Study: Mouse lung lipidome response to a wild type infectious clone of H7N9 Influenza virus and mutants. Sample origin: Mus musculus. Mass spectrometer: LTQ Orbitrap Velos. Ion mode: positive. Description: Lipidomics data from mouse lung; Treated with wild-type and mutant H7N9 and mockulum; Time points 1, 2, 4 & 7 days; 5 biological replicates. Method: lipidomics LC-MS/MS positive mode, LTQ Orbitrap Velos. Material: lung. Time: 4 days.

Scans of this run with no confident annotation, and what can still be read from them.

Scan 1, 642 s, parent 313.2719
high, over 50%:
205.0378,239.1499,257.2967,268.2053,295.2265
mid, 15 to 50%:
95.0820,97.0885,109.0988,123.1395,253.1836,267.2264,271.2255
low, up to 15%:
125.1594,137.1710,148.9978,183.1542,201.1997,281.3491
Tentative composition C19H37O3+. This spectrum alone may not be enough to confirm it. Some main peaks are unassigned, so the spectrum may be mixed.

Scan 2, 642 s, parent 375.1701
high, over 50%:
263.0452 [C13H12O4P+ (loss of C8H16)],319.1077 [C17H20O4P+ (loss of C4H8)]
mid, 15 to 50%:
375.1700 [C21H28O4P+ precursor]
Tentative composition C21H28O4P+. (p = 0.58)

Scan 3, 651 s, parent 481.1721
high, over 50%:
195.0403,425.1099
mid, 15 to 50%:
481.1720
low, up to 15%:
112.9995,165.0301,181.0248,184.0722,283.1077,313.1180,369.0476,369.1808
Losses from the precursor: C4H8 to 425.1099. Tentative formulas, best first: C25H31NaO6P+ 0.14.

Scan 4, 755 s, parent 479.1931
high, over 50%:
117.0096,127.0149 [C2H8O4P+],273.0276 [C7H15O7P2+]
mid, 15 to 50%:
147.0199 [C5H8O3P+],179.0458 [C6H12O4P+],209.0562 [C7H14O5P+],243.0170 [C6H13O6P2+],353.1861 [C19H30O4P+ (loss of C2H7O4P)],479.1930 [C21H37O8P2+ precursor]
low, up to 15%:
159.0197 [C6H8O3P+],165.0303 [C5H10O4P+],195.0406 [C6H12O5P+],206.9807 [C2H9O7P2+],211.0507 [C10H12O3P+],227.0667,267.1135,323.1755 [C18H28O3P+ (loss of C3H9O5P)],423.1307 [C17H29O8P2+ (loss of C4H8)]
Ion C21H37O8P2+, likely [M+H]+ of C21H36O8P2; structure open. (p = 0.81).
Possible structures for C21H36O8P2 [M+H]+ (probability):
  0.13 COP(=O)(OC)OCC1(CO)COP(Oc2ccc(C(C)(C)C)cc2C(C)(C)C)OC1 (in silico)
  0.87 not listed

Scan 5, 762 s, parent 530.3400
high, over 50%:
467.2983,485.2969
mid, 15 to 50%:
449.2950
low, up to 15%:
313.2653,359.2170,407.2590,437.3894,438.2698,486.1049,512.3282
Tentative formulas, best first: C26H48N3O8+ 0.09.

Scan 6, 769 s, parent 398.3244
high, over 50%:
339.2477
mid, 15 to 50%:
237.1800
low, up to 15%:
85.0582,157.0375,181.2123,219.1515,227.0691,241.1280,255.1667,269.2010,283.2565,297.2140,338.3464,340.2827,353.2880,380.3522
Composition C23H44NO4+; not identified further. This scan alone may not settle the call. Some main peaks are unassigned, so the spectrum may be mixed.

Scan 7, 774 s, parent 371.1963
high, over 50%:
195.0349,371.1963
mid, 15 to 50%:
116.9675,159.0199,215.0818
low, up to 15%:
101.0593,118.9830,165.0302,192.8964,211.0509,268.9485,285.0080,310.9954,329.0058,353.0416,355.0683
Small ions: 101.0593 C5H9O2+. Tentative formulas, best first: C19H32O5P+ 0.11.

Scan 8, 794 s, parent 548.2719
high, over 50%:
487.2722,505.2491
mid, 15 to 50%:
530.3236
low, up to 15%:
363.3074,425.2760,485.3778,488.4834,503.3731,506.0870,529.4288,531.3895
Tentative composition C27H44NNaO7P+. This scan alone may not settle the call. Some main peaks are unassigned, so the spectrum may be mixed.

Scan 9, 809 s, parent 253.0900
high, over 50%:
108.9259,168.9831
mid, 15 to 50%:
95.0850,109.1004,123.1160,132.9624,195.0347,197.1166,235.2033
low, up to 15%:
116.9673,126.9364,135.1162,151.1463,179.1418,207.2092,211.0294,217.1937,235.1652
Small ions: 135.1162 C10H15+, 123.1160 C9H15+, 109.1004 C8H13+, 95.0850 C7H11+.

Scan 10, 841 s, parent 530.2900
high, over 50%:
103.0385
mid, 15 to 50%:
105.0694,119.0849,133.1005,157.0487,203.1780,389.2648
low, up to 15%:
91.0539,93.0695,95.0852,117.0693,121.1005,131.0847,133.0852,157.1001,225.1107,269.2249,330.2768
Small ions: 157.1001 C12H13+, 133.1005 C10H13+, 131.0847 C10H11+, 121.1005 C9H13+, 119.0849 C9H11+, 117.0693 C9H9+, 105.0694 C8H9+, 103.0385 C4H7O3+, 95.0852 C7H11+, 93.0695 C7H9+, 91.0539 C7H7+. Tentative formulas, best first: C24H45NNaO10+ 0.21; C26H44NO10+ 0.10.

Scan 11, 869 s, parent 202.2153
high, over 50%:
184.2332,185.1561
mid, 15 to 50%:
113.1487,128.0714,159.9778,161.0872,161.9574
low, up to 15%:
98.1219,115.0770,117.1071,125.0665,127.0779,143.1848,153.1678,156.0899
Tentative composition C12H28NO+. Some main peaks are unassigned, so the spectrum may be mixed.

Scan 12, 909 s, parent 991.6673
high, over 50%:
496.3485
low, up to 15%:
478.4174,510.4544,679.4806 [C36H73O7P2+]
Tentative composition C48H101N2O14P2+. This ion alone may not settle the call. (p = 0.60)

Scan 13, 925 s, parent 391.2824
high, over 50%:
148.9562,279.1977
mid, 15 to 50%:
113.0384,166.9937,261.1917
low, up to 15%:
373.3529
Tentative composition C24H39O4+.

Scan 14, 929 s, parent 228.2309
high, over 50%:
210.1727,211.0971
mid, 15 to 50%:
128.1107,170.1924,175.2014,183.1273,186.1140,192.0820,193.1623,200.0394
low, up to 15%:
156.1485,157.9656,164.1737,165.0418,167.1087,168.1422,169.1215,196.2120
Tentative composition C14H30NO+. Some main peaks are unassigned, so the spectrum may be mixed.

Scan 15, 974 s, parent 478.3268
high, over 50%:
478.3274 [C24H49NO6P+ precursor]
mid, 15 to 50%:
419.2547 [C21H40O6P+ (loss of C3H9N)]
low, up to 15%:
95.0854 [C7H11+],109.1009,124.9995 [C2H6O4P+],163.0149 [C5H8O4P+],181.0254 [C5H10O5P+],184.0726 [C5H15NO4P+],239.2363 [C16H31O+],283.2625 [C18H35O2+ (loss of C6H14NO4P)],420.2581
Likely the lipid LPC O-16:2 (C24H48NO6P, [M+H]+). (p = 0.74)
